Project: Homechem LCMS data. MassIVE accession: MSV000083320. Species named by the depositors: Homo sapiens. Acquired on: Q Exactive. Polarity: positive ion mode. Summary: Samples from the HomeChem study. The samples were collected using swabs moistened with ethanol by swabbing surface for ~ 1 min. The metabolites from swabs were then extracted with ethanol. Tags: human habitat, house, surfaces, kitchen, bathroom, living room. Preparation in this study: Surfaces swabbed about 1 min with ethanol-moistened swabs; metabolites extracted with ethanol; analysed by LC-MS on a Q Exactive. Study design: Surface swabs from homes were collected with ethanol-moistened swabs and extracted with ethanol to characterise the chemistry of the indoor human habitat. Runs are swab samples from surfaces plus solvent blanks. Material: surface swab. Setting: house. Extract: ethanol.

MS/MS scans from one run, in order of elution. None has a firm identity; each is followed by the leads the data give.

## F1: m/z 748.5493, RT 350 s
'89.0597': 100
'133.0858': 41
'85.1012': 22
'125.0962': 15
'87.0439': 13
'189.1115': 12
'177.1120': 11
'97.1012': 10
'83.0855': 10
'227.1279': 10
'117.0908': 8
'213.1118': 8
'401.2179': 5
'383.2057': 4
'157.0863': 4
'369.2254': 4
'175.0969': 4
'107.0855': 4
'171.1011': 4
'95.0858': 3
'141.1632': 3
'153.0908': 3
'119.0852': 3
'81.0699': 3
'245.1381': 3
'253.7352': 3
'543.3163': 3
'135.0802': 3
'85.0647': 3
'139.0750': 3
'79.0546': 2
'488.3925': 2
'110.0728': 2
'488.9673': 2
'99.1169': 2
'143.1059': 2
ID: Ranked ion formulas (unconfirmed): C40H79NO9P+ 0.76. If right, neutral C40H78NO9P, [M+H]+. Assuming C40H79NO9P+: peaks explained: 369.2254 C20H33O6+, 227.1279 C12H19O4+, 213.1118 C11H17O4+, 189.1115 C9H17O4+, 157.0863 C8H13O3+, 117.0908 C6H13O2+, 97.1012 C7H13+, 87.0439 C4H7O2+, 85.1012 C6H13+, 83.0855 C6H11+.

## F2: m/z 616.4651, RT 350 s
'89.0597': 100 C4H9O2+
'133.0858': 51 C6H13O3+
'85.1012': 18 C6H13+
'177.1120': 12 C8H17O4+
'87.0440': 8 C4H7O2+
'459.2793': 5 C20H43O11+
'599.4348': 5 C30H63O11+ loss of NH3
'117.0909': 4 C6H13O2+
'616.4625': 3 precursor
'141.1636': 2
'221.1382': 2
'131.0701': 2
'83.0856': 2
ID: [M+NH4]+ of C30H62O11; a weak lead is CCCCCCCCCCOCCOCCOCCOCCOCCOCCOCCOCCOCCOCCO or something close to it. Confidence 0.61.
Possible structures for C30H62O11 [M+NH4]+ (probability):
  61% CCCCCCCCCCOCCOCCOCCOCCOCCOCCOCCOCCOCCOCCO
  39% other

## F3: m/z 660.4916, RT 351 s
'89.0597': 100 C4H9O2+
'133.0858': 44 C6H13O3+
'85.1013': 16 C6H13+
'177.1120': 12 C8H17O4+
'87.0440': 11 C4H7O2+
'117.0907': 6 C6H13O2+
'83.0856': 4 C6H11+
'643.4603': 3
'131.0701': 3
'97.1012': 3
'227.1277': 3
'99.1168': 3
'221.1381': 3
'125.0958': 2
'93.0698': 2
'503.3038': 2
'163.1112': 2
'121.1013': 2
ID: [M+NH4]+ of C32H66O12; a weak lead is CCCCCCCCCCOCCOCCOCCOCCOCCOCCOCCOCCOCCOCCOCCO or something close to it. Class: Organooxygen compounds. Confidence 0.59.
Possible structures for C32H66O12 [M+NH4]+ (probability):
  59% CCCCCCCCCCOCCOCCOCCOCCOCCOCCOCCOCCOCCOCCOCCO
  41% other

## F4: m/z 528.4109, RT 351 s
'89.0597': 100 C4H9O2+
'133.0858': 50 C6H13O3+
'85.1012': 16 C6H13+
'177.1120': 13 C8H17O4+
'371.2274': 10 C16H35O9+
'511.3831': 7 C26H55O9+ loss of NH3
'87.0442': 5 C4H7O2+
'117.0909': 3
'283.1735': 2
'327.2010': 2
'221.1382': 2
'83.0856': 2
ID: [M+NH4]+ of C26H54O9; a weak lead is CCCCCCCCCCOCCOCCOCCOCCOCCOCCOCCOCCO or something close to it. Class: Organooxygen compounds. Confidence 0.69.
Possible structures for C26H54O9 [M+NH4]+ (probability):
  69% CCCCCCCCCCOCCOCCOCCOCCOCCOCCOCCOCCO
  31% other

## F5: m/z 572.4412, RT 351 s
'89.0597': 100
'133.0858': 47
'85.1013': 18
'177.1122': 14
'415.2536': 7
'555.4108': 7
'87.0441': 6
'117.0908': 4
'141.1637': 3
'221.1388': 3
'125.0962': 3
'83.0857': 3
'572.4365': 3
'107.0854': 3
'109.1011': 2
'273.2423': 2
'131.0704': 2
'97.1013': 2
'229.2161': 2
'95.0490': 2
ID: Fragments with one fitting formula: 133.0858 C6H13O3+, 89.0597 C4H9O2+, 87.0441 C4H7O2+, 85.1013 C6H13+. Often a marker: 133.0858 (polyethylene glycol unit), 89.0597 (polyethylene glycol unit); isomers are possible.

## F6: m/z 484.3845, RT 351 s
'89.0597': 100 C4H9O2+
'133.0858': 54 C6H13O3+
'327.2010': 17 C14H31O8+
'85.1012': 16 C6H13+
'177.1119': 13 C8H17O4+
'467.3577': 10 C24H51O8+ loss of NH3
'87.0440': 3
'283.1745': 3
'239.1488': 3
'273.2417': 3
'221.1373': 2
'141.1635': 2
ID: [M+NH4]+ of C24H50O8; a weak lead is CCCCCCCCCCOCCOCCOCCOCCOCCOCCOCCO or something close to it. Class: Organooxygen compounds. Confidence 0.66.
Possible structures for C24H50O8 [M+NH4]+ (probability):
  66% CCCCCCCCCCOCCOCCOCCOCCOCCOCCOCCO
  34% other

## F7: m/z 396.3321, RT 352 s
'89.0597': 100 C4H9O2+
'133.0858': 52 C6H13O3+
'239.1488': 42 C10H23O6+
'85.1013': 17 C6H13+
'379.3051': 14 C20H43O6+ loss of NH3
'177.1123': 8 C8H17O4+
'151.0962': 5 C6H15O4+
'195.1223': 4 C8H19O5+
ID: [M+NH4]+ of C20H42O6; a weak lead is 2-[2-[2-[2-(2-decoxyethoxy)ethoxy]ethoxy]ethoxy]ethanol, CCCCCCCCCCOCCOCCOCCOCCOCCO or something close to it. Class: Organooxygen compounds. Confidence 0.51.
Possible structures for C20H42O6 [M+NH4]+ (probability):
  51% 2-[2-[2-[2-(2-decoxyethoxy)ethoxy]ethoxy]ethoxy]ethanol, CCCCCCCCCCOCCOCCOCCOCCOCCO
  6% CCCCC(C)CCCCOCCOCCOCCOCCOCCO
  5% CCCCCCC(C)CCOCCOCCOCCOCCOCCO
  4% CC(C)CCCCCCCOCCOCCOCCOCCOCCO
  4% CCCCCC(C)CCCOCCOCCOCCOCCOCCO
  30% other

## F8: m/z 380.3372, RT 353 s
'89.0597': 100
'363.3102': 39 C20H43O5+ loss of NH3
'133.0858': 35
'195.1225': 27 C8H19O5+
'85.1012': 16 C6H13+
'177.1119': 9
'107.0702': 5 C4H11O3+
'151.0963': 5 C6H15O4+
'257.2470': 4
'97.1012': 3
ID: [M+NH4]+ of C20H42O5; probably 3,6,9,12-Tetraoxatetracosan-1-ol, CCCCCCCCCCCCOCCOCCOCCOCCO or a near isomer. Class: Organooxygen compounds. Confidence 0.83.
Possible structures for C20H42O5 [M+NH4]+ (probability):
  83% 3,6,9,12-Tetraoxatetracosan-1-ol, CCCCCCCCCCCCOCCOCCOCCOCCO
  6% 2-[2-[2-[2-(3-methylundecoxy)ethoxy]ethoxy]ethoxy]ethanol, CCCCCCCCC(C)CCOCCOCCOCCOCCO
  11% other

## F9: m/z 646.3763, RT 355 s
'227.1277': 100 C12H19O4+
'123.0803': 76 C8H11O+
'125.0960': 60
'413.2164': 53 C21H33O8+
'441.2482': 50 C23H37O8+
'189.1119': 40 C9H17O4+
'97.1011': 39 C7H13+
'153.0909': 37 C9H13O2+
'611.3412': 32 C32H51O11+ loss of H2O + NH3
'95.0855': 27 C7H11+
'81.0700': 25 C6H9+
'217.1433': 24 C11H21O4+
'583.3109': 20 C30H47O11+ loss of C2H9NO
'187.0963': 20 C9H15O4+
'107.0856': 19 C8H11+
'79.0544': 17 C6H7+
'171.1015': 16 C9H15O3+
'141.0906': 15 C8H13O2+
'135.0804': 14
'395.2053': 14 C21H31O7+
'443.2621': 13 C23H39O8+
'243.1223': 10 C12H19O5+
'83.0856': 10 C6H11+
'151.0751': 10 C9H11O2+
'379.2106': 10 C21H31O6+
'105.0700': 10 C8H9+
'397.2221': 9 C21H33O7+
'565.2959': 8
'169.0855': 7 C9H13O3+
'109.1010': 6 C8H13+
'143.1065': 5 C8H15O2+
'93.0696': 5 C7H9+
'273.1695': 5 C14H25O5+
'111.0804': 5 C7H11O+
'225.1118': 4
'101.0233': 4
ID: C32H56NO12+; most likely C32H52O12 as [M+NH4]+. No structure assigned. Confidence 0.80.

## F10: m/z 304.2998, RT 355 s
'304.2997': 100 precursor
'91.0542': 66 C7H7+
'212.2371': 37 C14H30N+ loss of C7H8
ID: [M]+ of C21H38N: Benzododecinium, CCCCCCCCCCCC[N+](C)(C)Cc1ccccc1, or an isomer much like it. Class: Benzene and substituted derivatives. Confidence 0.97.
Possible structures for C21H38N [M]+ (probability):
  97% Benzododecinium, CCCCCCCCCCCC[N+](C)(C)Cc1ccccc1
  3% other

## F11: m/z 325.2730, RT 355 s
'95.0855': 100 C7H11+
'81.0700': 98 C6H9+
'177.0881': 75
'279.2316': 69 C18H31O2+ loss of C2H6O
'109.1012': 59 C8H13+
'223.0758': 53
'121.1011': 53 C9H13+
'107.0854': 44 C8H11+
'135.1166': 43 C10H15+
'233.0600': 43
'93.0699': 39 C7H9+
'167.0856': 33
'83.0856': 33 C6H11+
'195.0803': 31
'79.0542': 30 C6H7+
'279.1957': 28
'123.1170': 26 C9H15+
'133.1012': 23 C10H13+
'99.0803': 23 C6H11O+
'147.1165': 22 C11H15+
'97.1012': 22 C7H13+
'205.0646': 22
'261.2209': 21 C18H29O+ loss of C2H8O2
'127.1116': 20 C8H15O+
'307.2617': 20 C20H35O2+ loss of H2O
'119.0850': 20 C9H11+
'149.1322': 20 C11H17+
'243.2113': 18 C18H27+ loss of C2H10O3
'97.0647': 18 C6H9O+
'111.0804': 16 C7H11O+
'131.0856': 16 C10H11+
'125.0960': 15
'307.1906': 15
'251.0698': 15
'251.1071': 15
'91.0541': 15 C7H7+
ID: C20H37O3+; most likely C20H36O3 as [M+H]+. No structure assigned. Class: Fatty Acyls. Confidence 0.83.

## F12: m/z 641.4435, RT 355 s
'623.4300': 100 C39H59O6+ loss of H2O
'95.0854': 64 C7H11+
'435.3255': 61 C30H43O2+
'241.1585': 50 C17H21O+
'107.0855': 49 C8H11+
'137.1325': 45 C10H17+
'155.1430': 41 C10H19O+
'605.4211': 36 C39H57O5+ loss of 2 H2O
'109.1013': 36 C8H13+
'81.0699': 34 C6H9+
'105.0696': 32 C8H9+
'93.0698': 29 C7H9+
'229.1587': 29 C16H21O+
'173.0959': 26 C12H13O+
'199.1117': 25 C14H15O+
'281.1899': 24 C20H25O+
'255.1749': 24 C18H23O+
'641.4503': 23
'145.1005': 22 C11H13+
'121.1010': 22 C9H13+
'135.0802': 21
'135.1167': 20 C10H15+
'227.1429': 20 C16H19O+
'159.0803': 20 C11H11O+
'187.1120': 20 C13H15O+
'121.0647': 20 C8H9O+
'215.1428': 19 C15H19O+
'225.1273': 19 C16H17O+
'147.0805': 18 C10H11O+
'119.0856': 18 C9H11+
'185.0957': 17 C13H13O+
'161.0958': 17 C11H13O+
'133.1008': 16 C10H13+
'83.0855': 16 C6H11+
'453.3366': 16 C30H45O3+
'159.1163': 15 C12H15+
ID: Best ion formula, uncertain: C39H61O7+. This ion alone may not settle the call. Confidence 0.78.

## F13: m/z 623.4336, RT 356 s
'605.4210': 100 C39H57O5+ loss of H2O
'95.0854': 75 C7H11+
'107.0855': 72 C8H11+
'435.3259': 71 C30H43O2+
'215.1432': 57 C15H19O+
'109.1012': 52 C8H13+
'137.1326': 51 C10H17+
'105.0697': 49 C8H9+
'81.0699': 47 C6H9+
'93.0700': 45 C7H9+
'133.1011': 43 C10H13+
'125.0959': 43
'121.1010': 42 C9H13+
'155.1425': 42 C10H19O+
'173.0960': 41 C12H13O+
'83.0855': 39 C6H11+
'281.1895': 38 C20H25O+
'119.0855': 36 C9H11+
'135.0804': 36
'417.3150': 35 C30H41O+
'145.1010': 35 C11H13+
'163.1116': 33 C11H15O+
'147.1166': 31 C11H15+
'97.1012': 31 C7H13+
'229.1584': 31 C16H21O+
'199.1113': 30 C14H15O+
'227.1429': 30 C16H19O+
'203.1797': 30 C15H23+
'189.1119': 30 C9H17O4+
'297.1841': 28 C20H25O2+
'157.1015': 27 C12H13+
'121.0646': 27 C8H9O+
'187.1117': 23 C13H15O+
'111.0803': 23 C7H11O+
'201.1275': 23 C14H17O+
'159.0804': 23 C11H11O+
ID: Best ion formula, uncertain: C39H59O6+. A better scan would help confirm this. Confidence 0.78.

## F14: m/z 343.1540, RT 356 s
'121.1010': 100 C9H13+
'95.0854': 91 C7H11+
'315.2164': 88
'297.2053': 56
'81.0699': 54 C6H9+
'251.2003': 51
'233.1895': 48
'93.0698': 48 C7H9+
'139.1115': 45 C9H15O+
'109.1011': 37 C8H13+
'135.1166': 36 C10H15+
'107.0855': 36 C8H11+
'205.1944': 33
'193.1191': 28
'113.0959': 25 C7H13O+
'149.1324': 25 C11H17+
'261.1845': 24
'279.1943': 24
'97.1011': 22 C7H13+
'79.0543': 21 C6H7+
'123.1164': 20 C9H15+
'167.1066': 19 C10H15O2+
'149.0961': 19 C10H13O+
'131.0854': 16 C10H11+
'85.1011': 15 C6H13+
'125.0960': 15
'215.1796': 14
'185.1170': 13 C10H17O3+
'145.1010': 13 C11H13+
'119.0853': 12 C9H11+
'97.0647': 12 C6H9O+
'159.1163': 11 C12H15+
'99.0802': 11 C6H11O+
'91.0542': 10 C7H7+
'177.1269': 10 C12H17O+
'269.2104': 10
ID: Best ion formula, uncertain: C20H23O5+. A better scan would help confirm this. Confidence 0.86.

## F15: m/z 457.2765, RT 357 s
'83.0856': 100 C6H11+
'125.0960': 89
'457.2783': 67 precursor
'97.1012': 67 C7H13+
'111.0804': 61 C7H11O+
'107.0854': 44 C8H11+
'157.0861': 33 C8H13O3+
'139.0752': 31 C8H11O2+
'79.0544': 31 C6H7+
'93.0700': 27 C7H9+
'95.0855': 26 C7H11+
'81.0700': 25 C6H9+
'217.1432': 21 C11H21O4+
'203.1274': 20 C10H19O4+
'121.0644': 19 C8H9O+
'109.1014': 19 C8H13+
'135.0802': 18
'99.0805': 15 C6H11O+
'153.0908': 13 C9H13O2+
'121.1010': 12 C9H13+
'119.0853': 11 C9H11+
'149.0957': 10 C10H13O+
'133.1009': 9 C10H13+
'145.1008': 9 C11H13+
'95.0491': 9 C6H7O+
'129.0907': 8 C7H13O2+
'157.1226': 8 C9H17O2+
'97.0649': 7 C6H9O+
'171.1382': 7 C10H19O2+
'163.1112': 7 C11H15O+
'147.1169': 7 C11H15+
'159.1169': 7 C12H15+
'171.1014': 6 C9H15O3+
'91.0543': 6 C7H7+
'135.1167': 6 C10H15+
'109.0647': 6 C7H9O+
ID: [M+Na]+ of C22H42O8; a weak lead is Bis[2-(2-butoxyethoxy)ethyl] hexandioate, CCCCOCCOCCOC(=O)CCCCC(=O)OCCOCCOCCCC or something close to it. This ion alone may not settle the call. Confidence 0.61.

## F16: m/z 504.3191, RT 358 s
'89.0597': 100 C4H9O2+
'407.3363': 82 C22H47O6+ loss of H3NO3S
'133.0858': 51 C6H13O3+
'239.1487': 20 C10H23O6+
'85.1012': 16 C6H13+
'177.1119': 10 C8H17O4+
'257.2473': 6 C16H33O2+
'151.0962': 4
'97.1011': 4
'195.1225': 3
'301.2736': 3
'424.3622': 2
'111.1166': 2
'117.0909': 2
'99.1166': 2
'363.3101': 2
'83.0856': 2
ID: [M+NH4]+ of C22H46O9S; probably C12-alkyl-5-ethoxy-sulfate, CCCCCCCCCCCCOCCOCCOCCOCCOCCOS(=O)(=O)O or a near isomer. Class: Organic sulfuric acids and derivatives. Confidence 0.74.
Possible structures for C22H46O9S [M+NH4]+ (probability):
  74% C12-alkyl-5-ethoxy-sulfate, CCCCCCCCCCCCOCCOCCOCCOCCOCCOS(=O)(=O)O
  26% other
